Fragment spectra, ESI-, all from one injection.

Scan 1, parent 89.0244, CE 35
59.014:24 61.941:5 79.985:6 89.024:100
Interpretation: Likely formula C3H6O3 ([M-H]-, ion C3H5O3-). Confidence 0.87. Retention time: 4.0 min.
Fragment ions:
89.024 C3H5O3- (precursor)
59.014 C2H3O2-
Ranked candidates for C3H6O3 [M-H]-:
3-hydroxypropionic acid, O=C(O)CCO (0.36)
Methoxyacetic acid, COCC(=O)O (0.11)
3-(hydroxymethyl)oxiran-2-ol, OCC1OC1O (0.10)
other (0.43)

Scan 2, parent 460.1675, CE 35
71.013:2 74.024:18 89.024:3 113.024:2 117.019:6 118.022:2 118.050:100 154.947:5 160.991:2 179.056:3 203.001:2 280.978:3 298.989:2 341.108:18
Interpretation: Ion formula probably C16H30NO14-. Confidence 0.57. Retention time: 8.0 min.
Fragment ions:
341.108 C12H21O11-
118.050 C4H8NO3-
117.019 C4H5O4-
74.024 C2H4NO2-

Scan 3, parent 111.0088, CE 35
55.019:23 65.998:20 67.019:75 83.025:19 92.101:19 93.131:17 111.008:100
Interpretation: Likely formula C5H4O3 ([M-H]-, ion C5H3O3-). This scan alone may not settle the call. Confidence 0.91. The spectrum may be mixed. Retention time: 12.4 min.
Fragment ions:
111.008 C5H3O3- (precursor)
67.019 C4H3O-
55.019 C3H3O-
Ranked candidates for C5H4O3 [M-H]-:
3-Furoic acid, O=C(O)c1ccoc1 (0.32)
5-oxo-2H-furan-3-carbaldehyde, O=CC1=CC(=O)OC1 (0.03)
Itaconic anhydride, C=C1CC(=O)OC1=O (0.03)
other (0.62)

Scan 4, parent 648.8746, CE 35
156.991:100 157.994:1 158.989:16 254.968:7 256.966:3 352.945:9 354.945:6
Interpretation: Probably not a sample metabolite as such: salt cluster ion, C11H13O18Na6K2-. Confidence 0.74. Retention time: 6.6 min.

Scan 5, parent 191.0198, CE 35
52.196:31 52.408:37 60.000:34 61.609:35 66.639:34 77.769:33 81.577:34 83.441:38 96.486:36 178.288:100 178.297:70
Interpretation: The ion is C6H7O7-. This scan alone may not settle the call. Some main peaks are unassigned, so the spectrum may be mixed. Retention time: 15.0 min.

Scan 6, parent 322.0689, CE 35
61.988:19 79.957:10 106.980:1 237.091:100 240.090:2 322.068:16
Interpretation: Candidate ion formulas, none certain: C14H16N3O2S2- 0.31. Retention time: 7.4 min.

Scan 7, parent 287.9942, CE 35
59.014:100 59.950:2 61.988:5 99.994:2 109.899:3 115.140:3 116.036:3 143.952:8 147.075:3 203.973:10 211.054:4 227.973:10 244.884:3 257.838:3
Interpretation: Candidate ion formulas, none certain: C8H8N3O5P2- 0.20. Losses from the precursor: C2H4O2 to 227.973. By mass alone: 59.014 C2H3O2-. Retention time: 11.7 min.

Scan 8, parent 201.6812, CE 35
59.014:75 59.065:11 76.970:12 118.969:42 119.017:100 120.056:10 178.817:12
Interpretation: Unassigned. The spectrum may be mixed. Retention time: 7.0 min.

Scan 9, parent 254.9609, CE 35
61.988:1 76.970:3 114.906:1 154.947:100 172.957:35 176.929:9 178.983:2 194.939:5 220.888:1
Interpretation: Likely inorganic or metal-containing ion. Confidence 0.80. The spectrum may be mixed. Retention time: 6.3 min.

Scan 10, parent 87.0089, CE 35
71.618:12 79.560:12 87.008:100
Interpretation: The ion is C3H3O3-. This scan alone may not settle the call. Retention time: 6.7 min.

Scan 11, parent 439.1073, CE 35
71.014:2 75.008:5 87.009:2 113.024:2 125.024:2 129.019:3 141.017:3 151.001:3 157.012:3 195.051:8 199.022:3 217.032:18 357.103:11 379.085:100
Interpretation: Losses from the precursor: C2H4O2 to 379.085. By mass alone: 75.008 C2H3O3-. Retention time: 9.1 min.

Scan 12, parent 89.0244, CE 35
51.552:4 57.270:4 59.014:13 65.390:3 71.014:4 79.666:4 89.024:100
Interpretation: Likely formula C3H6O3 ([M-H]-, ion C3H5O3-). Likely class: Organooxygen compounds. Confidence 0.99. Retention time: 13.7 min.
Fragment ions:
89.024 C3H5O3- (precursor)
71.014 C3H3O2-
59.014 C2H3O2-
Ranked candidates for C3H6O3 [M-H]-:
Glyceraldehyde, O=CC(O)CO (0.18)
3-hydroxypropionic acid, O=C(O)CCO (0.16)
Lactic acid, CC(O)C(=O)O (0.05)
other (0.61)

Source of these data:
Species: Homo sapiens
Mass spectrometer: Thermo Orbitrap Fusion Lumos Tribrid
Material: pre-infusion CD19 CAR-T cells
Clinical group: leukemia
Method: HILIC negative mode
Sample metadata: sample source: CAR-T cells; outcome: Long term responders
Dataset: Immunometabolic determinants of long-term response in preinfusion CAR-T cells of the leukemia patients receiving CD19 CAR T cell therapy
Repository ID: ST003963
